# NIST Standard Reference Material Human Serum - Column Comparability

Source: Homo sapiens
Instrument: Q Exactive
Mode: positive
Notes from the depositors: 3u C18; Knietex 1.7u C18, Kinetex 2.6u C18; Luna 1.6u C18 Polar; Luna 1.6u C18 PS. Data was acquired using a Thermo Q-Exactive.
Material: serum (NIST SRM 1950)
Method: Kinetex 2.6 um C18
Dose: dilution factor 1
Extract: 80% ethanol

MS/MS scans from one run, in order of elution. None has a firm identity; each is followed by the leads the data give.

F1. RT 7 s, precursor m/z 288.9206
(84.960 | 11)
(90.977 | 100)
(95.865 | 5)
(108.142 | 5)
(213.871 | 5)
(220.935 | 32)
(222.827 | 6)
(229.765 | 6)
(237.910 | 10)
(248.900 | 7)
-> Likely inorganic or metal-containing ion.

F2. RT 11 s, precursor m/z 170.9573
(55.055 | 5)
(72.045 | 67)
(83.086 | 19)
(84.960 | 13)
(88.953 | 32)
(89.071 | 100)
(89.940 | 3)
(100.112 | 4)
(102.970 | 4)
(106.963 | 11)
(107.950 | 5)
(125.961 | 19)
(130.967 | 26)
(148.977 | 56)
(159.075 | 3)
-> Formula: undetermined. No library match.

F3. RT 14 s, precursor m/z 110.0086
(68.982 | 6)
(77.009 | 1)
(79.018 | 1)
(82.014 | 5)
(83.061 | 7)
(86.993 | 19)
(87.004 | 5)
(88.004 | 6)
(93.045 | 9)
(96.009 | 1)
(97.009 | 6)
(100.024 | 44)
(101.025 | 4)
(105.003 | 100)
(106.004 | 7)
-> Probably not a sample metabolite as such: magnesium adduct ion, MgC3H4NO2+.

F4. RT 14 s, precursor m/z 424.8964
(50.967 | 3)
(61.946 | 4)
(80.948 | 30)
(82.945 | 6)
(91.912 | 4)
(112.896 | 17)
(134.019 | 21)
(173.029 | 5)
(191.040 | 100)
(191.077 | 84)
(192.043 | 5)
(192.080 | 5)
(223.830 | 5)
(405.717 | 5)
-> Likely inorganic or metal-containing ion. This scan alone may not settle the call.

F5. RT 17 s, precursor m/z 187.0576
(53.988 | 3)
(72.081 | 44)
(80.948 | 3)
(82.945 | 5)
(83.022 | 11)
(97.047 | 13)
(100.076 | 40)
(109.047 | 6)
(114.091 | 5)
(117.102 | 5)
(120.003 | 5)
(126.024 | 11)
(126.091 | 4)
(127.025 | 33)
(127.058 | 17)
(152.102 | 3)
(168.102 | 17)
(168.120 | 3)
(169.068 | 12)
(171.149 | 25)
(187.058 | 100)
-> Best ion formula, uncertain: C6H12NaO5+. The call may need more than this one scan.

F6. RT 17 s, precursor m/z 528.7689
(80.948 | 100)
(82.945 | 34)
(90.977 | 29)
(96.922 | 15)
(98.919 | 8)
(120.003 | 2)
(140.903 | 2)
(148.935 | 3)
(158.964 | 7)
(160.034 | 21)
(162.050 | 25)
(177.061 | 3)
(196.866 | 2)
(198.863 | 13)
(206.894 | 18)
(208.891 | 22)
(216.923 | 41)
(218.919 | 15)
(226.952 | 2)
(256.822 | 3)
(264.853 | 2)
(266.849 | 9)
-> Likely inorganic or metal-containing ion.

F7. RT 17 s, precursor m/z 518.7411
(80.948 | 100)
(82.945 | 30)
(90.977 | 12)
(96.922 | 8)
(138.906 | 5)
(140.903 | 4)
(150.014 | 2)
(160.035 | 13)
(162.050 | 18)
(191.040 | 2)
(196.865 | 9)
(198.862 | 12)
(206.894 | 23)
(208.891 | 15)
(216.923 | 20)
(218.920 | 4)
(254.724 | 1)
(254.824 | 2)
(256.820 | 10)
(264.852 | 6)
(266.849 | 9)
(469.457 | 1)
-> Likely inorganic or metal-containing ion.

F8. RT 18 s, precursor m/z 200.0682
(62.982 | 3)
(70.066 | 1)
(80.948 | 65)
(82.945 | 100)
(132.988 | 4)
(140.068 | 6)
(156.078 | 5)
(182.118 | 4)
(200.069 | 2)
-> Best ion formula, uncertain: C7H15KNO3+. This ion alone may not settle the call. Some main peaks are unassigned, so the spectrum may be mixed.

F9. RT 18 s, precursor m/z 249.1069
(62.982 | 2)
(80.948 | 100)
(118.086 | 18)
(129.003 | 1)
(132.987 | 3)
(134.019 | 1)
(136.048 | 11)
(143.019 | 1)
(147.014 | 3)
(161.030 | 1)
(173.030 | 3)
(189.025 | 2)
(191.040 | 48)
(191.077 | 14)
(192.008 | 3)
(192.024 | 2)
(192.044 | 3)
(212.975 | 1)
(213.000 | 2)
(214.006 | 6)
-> Best ion formula, uncertain: C8H14N6NaO2+. Some main peaks are unassigned, so the spectrum may be mixed.

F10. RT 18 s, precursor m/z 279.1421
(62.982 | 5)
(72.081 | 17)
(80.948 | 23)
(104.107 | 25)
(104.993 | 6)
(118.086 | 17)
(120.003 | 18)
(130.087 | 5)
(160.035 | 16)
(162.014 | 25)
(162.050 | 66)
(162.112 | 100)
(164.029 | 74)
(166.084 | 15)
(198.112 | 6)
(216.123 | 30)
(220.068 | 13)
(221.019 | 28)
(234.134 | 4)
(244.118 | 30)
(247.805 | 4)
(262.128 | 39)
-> Losses from the precursor: C3H9N to 220.068. By mass alone: 162.112 C7H16NO3+, 118.086 C5H12NO2+, 104.107 C5H14NO+, 72.081 C4H10N+. Formula: undetermined. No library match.

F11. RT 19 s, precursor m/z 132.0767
(58.995 | 1)
(61.011 | 6)
(68.050 | 2)
(70.065 | 6)
(74.024 | 2)
(84.081 | 2)
(85.011 | 1)
(85.029 | 1)
(85.048 | 2)
(85.084 | 6)
(86.060 | 9)
(86.096 | 1)
(87.026 | 12)
(87.055 | 4) [C3H7N2O+ loss of CH3NO]
(90.055 | 100) [C3H8NO2+ loss of CH2N2]
(91.058 | 2)
(114.066 | 2)
(115.050 | 1)
(116.071 | 3)
(132.077 | 58) [C4H10N3O2+ precursor]
-> [M+H]+ of C4H9N3O2, probably Creatine, CN(CC(=O)O)C(=N)N. Class: Carboxylic acids and derivatives.
Candidates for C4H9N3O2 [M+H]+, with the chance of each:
  Creatine, CN(CC(=O)O)C(=N)N, p=0.87
  something else, p=0.13

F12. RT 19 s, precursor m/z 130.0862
(56.050 | 2)
(74.024 | 1)
(83.060 | 7)
(84.044 | 91) [C4H6NO+ loss of C2H6O]
(84.081 | 100) [C5H10N+ loss of CH2O2]
(85.028 | 2)
(85.048 | 3)
(85.084 | 3)
(102.055 | 1)
(130.086 | 28) [C6H12NO2+ precursor]
-> Tentatively Pipecolic acid, O=C(O)C1CCCCN1 (C6H11NO2, [M+H]+). Class: Carboxylic acids and derivatives.
Candidates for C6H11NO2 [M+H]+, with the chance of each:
  Pipecolic acid, O=C(O)C1CCCCN1, p=0.70
  something else, p=0.30

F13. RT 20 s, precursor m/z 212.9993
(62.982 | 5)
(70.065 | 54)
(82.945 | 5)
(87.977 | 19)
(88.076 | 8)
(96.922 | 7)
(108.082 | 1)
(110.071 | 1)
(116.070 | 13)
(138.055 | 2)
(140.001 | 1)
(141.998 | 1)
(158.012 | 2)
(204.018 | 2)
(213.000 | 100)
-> Likely inorganic or metal-containing ion. This scan alone may not settle the call.

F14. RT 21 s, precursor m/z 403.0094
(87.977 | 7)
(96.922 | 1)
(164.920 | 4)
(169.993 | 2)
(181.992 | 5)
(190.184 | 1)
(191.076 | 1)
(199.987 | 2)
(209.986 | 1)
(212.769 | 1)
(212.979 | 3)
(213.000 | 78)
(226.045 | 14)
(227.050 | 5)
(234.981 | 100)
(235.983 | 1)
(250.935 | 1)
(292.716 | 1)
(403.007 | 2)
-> Likely inorganic or metal-containing ion.

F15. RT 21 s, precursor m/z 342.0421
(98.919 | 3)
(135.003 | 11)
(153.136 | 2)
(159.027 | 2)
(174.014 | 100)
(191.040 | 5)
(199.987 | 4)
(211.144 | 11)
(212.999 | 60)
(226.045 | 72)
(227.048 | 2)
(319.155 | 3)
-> Losses from the precursor: C5H7NO3 to 212.999. Formula: undetermined. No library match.

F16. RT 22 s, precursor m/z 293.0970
(74.060 | 4)
(86.060 | 6) [C4H8NO+]
(86.096 | 9) [C5H12N+]
(88.039 | 7) [C3H6NO2+]
(102.055 | 3)
(114.055 | 8) [C5H8NO2+]
(127.039 | 2)
(132.065 | 62) [C5H10NO3+]
(132.102 | 7) [C6H14NO2+]
(144.102 | 3)
(160.061 | 100) [C6H10NO4+ from *CCN(CC(=O)O)CC(=O)O]
(161.065 | 3)
(176.066 | 2)
(212.128 | 3)
(226.045 | 6)
(230.139 | 15)
(243.003 | 3)
(247.092 | 3)
(258.133 | 11)
(261.014 | 2)
(276.144 | 22)
(293.098 | 8) [C10H17N2O8+ precursor]
-> [M+H]+ of C10H16N2O8, probably EDTA, O=C(O)CN(CCN(CC(=O)O)CC(=O)O)CC(=O)O.
Candidates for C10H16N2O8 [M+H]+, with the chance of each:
  EDTA, O=C(O)CN(CCN(CC(=O)O)CC(=O)O)CC(=O)O, p=0.85
  something else, p=0.15

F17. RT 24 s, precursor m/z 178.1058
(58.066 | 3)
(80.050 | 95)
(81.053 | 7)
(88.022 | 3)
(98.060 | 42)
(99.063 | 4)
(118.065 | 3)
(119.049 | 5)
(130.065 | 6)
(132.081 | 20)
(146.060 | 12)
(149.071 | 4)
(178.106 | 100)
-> Formula: undetermined. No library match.

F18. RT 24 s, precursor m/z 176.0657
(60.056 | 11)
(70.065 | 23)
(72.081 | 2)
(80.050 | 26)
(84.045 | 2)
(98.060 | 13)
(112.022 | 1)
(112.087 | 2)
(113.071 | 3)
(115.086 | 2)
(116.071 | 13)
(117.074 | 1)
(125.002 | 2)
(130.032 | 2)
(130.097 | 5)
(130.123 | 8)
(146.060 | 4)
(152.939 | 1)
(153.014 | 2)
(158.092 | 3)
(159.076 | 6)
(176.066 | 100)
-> By mass alone: 113.071 C5H9N2O+, 98.060 C5H8NO+. Candidate ion formulas, none certain: C5H10N3O4+ 0.12. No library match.

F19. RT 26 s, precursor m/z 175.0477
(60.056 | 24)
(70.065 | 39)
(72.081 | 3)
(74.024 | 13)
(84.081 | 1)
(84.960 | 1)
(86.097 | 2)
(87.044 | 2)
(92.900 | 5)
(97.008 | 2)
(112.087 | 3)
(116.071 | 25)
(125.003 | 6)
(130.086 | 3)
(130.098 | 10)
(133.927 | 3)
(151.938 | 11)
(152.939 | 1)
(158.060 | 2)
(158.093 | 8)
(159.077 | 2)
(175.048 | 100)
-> Ion formula C7H8N2NaO2+; adduct and structure open. This ion alone may not settle the call.

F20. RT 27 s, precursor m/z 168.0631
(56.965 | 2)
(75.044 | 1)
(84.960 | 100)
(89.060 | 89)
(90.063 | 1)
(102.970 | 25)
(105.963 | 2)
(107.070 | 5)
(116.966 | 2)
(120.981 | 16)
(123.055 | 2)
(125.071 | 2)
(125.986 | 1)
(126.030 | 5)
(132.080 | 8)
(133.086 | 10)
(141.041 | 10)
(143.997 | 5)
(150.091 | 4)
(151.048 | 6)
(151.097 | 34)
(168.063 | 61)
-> Ion formula C6H11NNaO3+; adduct and structure open. This ion alone may not settle the call. Some main peaks are unassigned, so the spectrum may be mixed.

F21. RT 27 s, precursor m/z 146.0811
(55.018 | 2)
(60.081 | 2)
(61.011 | 5)
(73.011 | 13)
(75.007 | 2)
(84.044 | 52) [C4H6NO+ loss of C2H6O2]
(84.081 | 33) [C5H10N+ loss of CH2O3]
(84.960 | 2)
(86.060 | 100) [C4H8NO+ from *CCNC(C)=O]
(87.044 | 12) [C4H7O2+ from *CCCC(=O)O]
(87.063 | 3)
(100.021 | 2)
(101.071 | 3)
(102.055 | 3)
(103.013 | 3)
(104.071 | 3)
(119.016 | 2)
(119.049 | 3)
(122.019 | 6)
(124.015 | 4)
(130.050 | 43) [C5H8NO3+ loss of CH4]
(130.086 | 12)
-> [M+H]+ of C6H11NO3, probably 4-acetamidobutanoate, CC(=O)NCCCC(=O)O. Class: Carboxylic acids and derivatives.
Candidates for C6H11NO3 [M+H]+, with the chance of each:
  4-acetamidobutanoate, CC(=O)NCCCC(=O)O, p=0.82
  something else, p=0.18

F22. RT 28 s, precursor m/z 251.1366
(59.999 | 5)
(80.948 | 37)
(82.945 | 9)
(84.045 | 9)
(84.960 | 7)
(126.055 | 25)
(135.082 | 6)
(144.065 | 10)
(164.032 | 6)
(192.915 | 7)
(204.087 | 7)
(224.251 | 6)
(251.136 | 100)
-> Best ion formula, uncertain: C11H20N2NaO3+. This ion alone may not settle the call.
